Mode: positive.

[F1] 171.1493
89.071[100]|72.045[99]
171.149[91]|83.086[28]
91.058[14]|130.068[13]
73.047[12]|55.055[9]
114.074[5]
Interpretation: C9H19N2O+; most likely C9H18N2O as [M+H]+. No structure assigned. Estimated probability 0.88. Elutes at 15.6 min.
Assigned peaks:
- 171.149 C9H19N2O+ precursor
- 89.071 C3H9N2O+ (C6H10 lost)
- 83.086 C6H11+ (C3H8N2O lost)
- 72.045 C3H6NO+ (C6H13N lost)
- 55.055 C4H7+
Chance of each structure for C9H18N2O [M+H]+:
- 3-Cyclohexyl-1,1-dimethylurea, CN(C)C(=O)NC1CCCCC1 (15%)
- other (85%)

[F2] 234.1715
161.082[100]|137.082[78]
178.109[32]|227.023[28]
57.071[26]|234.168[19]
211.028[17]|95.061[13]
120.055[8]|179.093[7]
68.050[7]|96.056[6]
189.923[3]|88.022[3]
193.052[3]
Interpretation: C12H20N5+; most likely C12H19N5 as [M+H]+. No structure assigned. Estimated probability 0.75. Elutes at 15.6 min.
Assigned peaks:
- 178.109 C8H12N5+ (C4H8 lost)
- 161.082 C8H9N4+ (C4H11N lost)
- 137.082 C6H9N4+ (C6H11N lost)
- 120.055 C6H6N3+
- 96.056 C4H6N3+
- 95.061 C5H7N2+
- 68.050 C4H6N+
- 57.071 C4H9+

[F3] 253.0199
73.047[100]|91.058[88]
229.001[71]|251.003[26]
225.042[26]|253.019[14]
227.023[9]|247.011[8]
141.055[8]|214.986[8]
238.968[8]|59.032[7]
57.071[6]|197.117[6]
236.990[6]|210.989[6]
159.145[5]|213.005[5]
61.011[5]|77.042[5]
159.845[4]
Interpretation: Likely iron adduct ion: FeC7H17O4S+. Estimated probability 0.92. Elutes at 15.6 min.

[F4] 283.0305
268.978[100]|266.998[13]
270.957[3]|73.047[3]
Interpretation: Reads as inorganic or metal-containing ion. Estimated probability 0.80. Elutes at 15.6 min.

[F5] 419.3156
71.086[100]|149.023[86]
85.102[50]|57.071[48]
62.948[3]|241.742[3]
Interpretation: C26H43O4+; most likely C26H42O4 as [M+H]+. No structure assigned. Likely class: Benzene and substituted derivatives. Estimated probability 0.98. Elutes at 15.6 min.
Assigned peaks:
- 149.023 C8H5O3+
- 85.102 C6H13+
- 71.086 C5H11+
- 57.071 C4H9+
Chance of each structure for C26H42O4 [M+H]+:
- Diisononyl phthalate, CC(C)CCCCCCOC(=O)c1ccccc1C(=O)OCCCCCCC(C)C (30%)
- Bis(3,5,5-trimethylhexyl) phthalate, CC(CCOC(=O)c1ccccc1C(=O)OCCC(C)CC(C)(C)C)CC(C)(C)C (5%)
- bis(2,4-dimethylheptyl) benzene-1,2-dicarboxylate, CCCC(C)CC(C)COC(=O)c1ccccc1C(=O)OCC(C)CC(C)CCC (3%)
- other (62%)

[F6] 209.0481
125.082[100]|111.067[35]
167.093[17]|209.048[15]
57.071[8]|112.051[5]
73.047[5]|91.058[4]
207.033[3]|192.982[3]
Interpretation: Fragments with one fitting formula: 111.067 C4H7N4+. Elutes at 15.6 min.

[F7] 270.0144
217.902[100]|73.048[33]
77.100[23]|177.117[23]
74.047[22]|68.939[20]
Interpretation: Reads as siloxane background ion. This scan alone may not settle the call. Estimated probability 0.93. Elutes at 15.7 min.

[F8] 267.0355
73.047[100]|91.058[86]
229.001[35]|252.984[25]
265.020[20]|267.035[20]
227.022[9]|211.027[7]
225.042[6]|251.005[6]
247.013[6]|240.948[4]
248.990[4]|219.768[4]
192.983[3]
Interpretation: Reads as metal adduct ion. This scan alone may not settle the call. Estimated probability 0.95. Elutes at 15.7 min.

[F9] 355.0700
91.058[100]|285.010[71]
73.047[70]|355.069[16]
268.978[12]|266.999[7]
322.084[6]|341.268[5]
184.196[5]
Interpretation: Reads as siloxane background ion. Estimated probability 0.95. Elutes at 15.7 min.

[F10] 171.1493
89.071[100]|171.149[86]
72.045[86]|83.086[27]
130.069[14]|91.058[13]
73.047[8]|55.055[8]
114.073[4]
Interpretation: C9H19N2O+; most likely C9H18N2O as [M+H]+. No structure assigned. Estimated probability 0.89. Elutes at 15.7 min.
Assigned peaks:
- 171.149 C9H19N2O+ precursor
- 89.071 C3H9N2O+ (C6H10 lost)
- 83.086 C6H11+ (C3H8N2O lost)
- 72.045 C3H6NO+ (C6H13N lost)
- 55.055 C4H7+
Chance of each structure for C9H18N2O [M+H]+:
- 3-Cyclohexyl-1,1-dimethylurea, CN(C)C(=O)NC1CCCCC1 (15%)
- other (85%)

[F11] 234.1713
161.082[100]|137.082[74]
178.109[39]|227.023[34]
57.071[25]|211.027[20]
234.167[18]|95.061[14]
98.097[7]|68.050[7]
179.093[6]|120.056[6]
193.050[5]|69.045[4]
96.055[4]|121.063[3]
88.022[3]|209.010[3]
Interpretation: C12H20N5+; most likely C12H19N5 as [M+H]+. No structure assigned. Estimated probability 0.75. Elutes at 15.7 min.
Assigned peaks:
- 178.109 C8H12N5+ (C4H8 lost)
- 161.082 C8H9N4+ (C4H11N lost)
- 137.082 C6H9N4+ (C6H11N lost)
- 120.056 C6H6N3+
- 98.097 C6H12N+
- 95.061 C5H7N2+
- 69.045 C3H5N2+
- 68.050 C4H6N+
- 57.071 C4H9+

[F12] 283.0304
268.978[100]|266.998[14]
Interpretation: Reads as inorganic or metal-containing ion. Estimated probability 0.80. Elutes at 15.7 min.

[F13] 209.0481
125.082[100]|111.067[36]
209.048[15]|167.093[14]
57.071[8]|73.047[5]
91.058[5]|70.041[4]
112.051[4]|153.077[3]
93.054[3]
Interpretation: Fragments with one fitting formula: 111.067 C4H7N4+. Elutes at 15.7 min.

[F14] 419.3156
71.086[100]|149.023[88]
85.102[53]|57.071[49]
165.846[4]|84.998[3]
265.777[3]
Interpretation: C26H43O4+; most likely C26H42O4 as [M+H]+. No structure assigned. Likely class: Benzene and substituted derivatives. Estimated probability 0.98. Elutes at 15.7 min.
Assigned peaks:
- 149.023 C8H5O3+
- 85.102 C6H13+
- 71.086 C5H11+
- 57.071 C4H9+
Chance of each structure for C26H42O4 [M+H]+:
- Diisononyl phthalate, CC(C)CCCCCCOC(=O)c1ccccc1C(=O)OCCCCCCC(C)C (30%)
- Bis(3,5,5-trimethylhexyl) phthalate, CC(CCOC(=O)c1ccccc1C(=O)OCCC(C)CC(C)(C)C)CC(C)(C)C (5%)
- bis(2,4-dimethylheptyl) benzene-1,2-dicarboxylate, CCCC(C)CC(C)COC(=O)c1ccccc1C(=O)OCC(C)CC(C)CCC (3%)
- other (62%)

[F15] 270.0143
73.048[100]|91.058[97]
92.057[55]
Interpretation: Reads as siloxane background ion. This scan alone may not settle the call. Estimated probability 0.93. Elutes at 15.8 min.

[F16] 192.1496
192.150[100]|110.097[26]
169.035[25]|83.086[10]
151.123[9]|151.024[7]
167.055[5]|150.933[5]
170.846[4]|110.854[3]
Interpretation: Tentative composition C11H18N3+. Elutes at 15.8 min.

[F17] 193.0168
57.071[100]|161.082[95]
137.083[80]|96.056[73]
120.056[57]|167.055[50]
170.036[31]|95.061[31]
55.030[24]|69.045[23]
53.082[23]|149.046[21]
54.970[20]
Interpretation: Likely magnesium adduct ion: MgC8H9O2S+. This scan alone may not settle the call. Estimated probability 0.92. Elutes at 15.8 min.

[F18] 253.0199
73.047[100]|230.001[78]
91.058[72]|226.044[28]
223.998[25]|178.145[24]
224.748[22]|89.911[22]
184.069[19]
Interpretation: Likely iron adduct ion: FeC7H17O4S+. This scan alone may not settle the call. Estimated probability 0.90. Elutes at 15.8 min.

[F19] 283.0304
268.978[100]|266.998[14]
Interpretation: Reads as inorganic or metal-containing ion. Estimated probability 0.80. Elutes at 15.8 min.

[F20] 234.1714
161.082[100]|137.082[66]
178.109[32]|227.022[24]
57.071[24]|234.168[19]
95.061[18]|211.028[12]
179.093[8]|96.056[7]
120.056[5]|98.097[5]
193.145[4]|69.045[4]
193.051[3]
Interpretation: C12H20N5+; most likely C12H19N5 as [M+H]+. No structure assigned. Estimated probability 0.75. Elutes at 15.8 min.
Assigned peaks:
- 193.145 C10H17N4+ (C2H3N lost)
- 178.109 C8H12N5+ (C4H8 lost)
- 161.082 C8H9N4+ (C4H11N lost)
- 137.082 C6H9N4+ (C6H11N lost)
- 120.056 C6H6N3+
- 98.097 C6H12N+
- 96.056 C4H6N3+
- 95.061 C5H7N2+
- 57.071 C4H9+

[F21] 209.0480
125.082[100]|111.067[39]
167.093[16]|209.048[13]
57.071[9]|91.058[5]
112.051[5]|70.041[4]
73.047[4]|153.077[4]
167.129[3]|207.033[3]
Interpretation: Reads as metal adduct ion. This scan alone may not settle the call. Estimated probability 0.95. Elutes at 15.8 min.

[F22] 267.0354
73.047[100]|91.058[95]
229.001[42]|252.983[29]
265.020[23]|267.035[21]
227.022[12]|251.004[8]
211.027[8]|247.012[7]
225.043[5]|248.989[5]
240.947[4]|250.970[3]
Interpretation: Reads as metal adduct ion. This scan alone may not settle the call. Estimated probability 0.95. Elutes at 15.8 min.

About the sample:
Mass spectrometer: Q Exactive HF
Preparation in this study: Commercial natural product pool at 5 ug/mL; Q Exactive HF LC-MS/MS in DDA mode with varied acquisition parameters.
Material: commercial natural products pool
Dose: 5 ug/mL
Method: DDA, dynamic exclusion on
Data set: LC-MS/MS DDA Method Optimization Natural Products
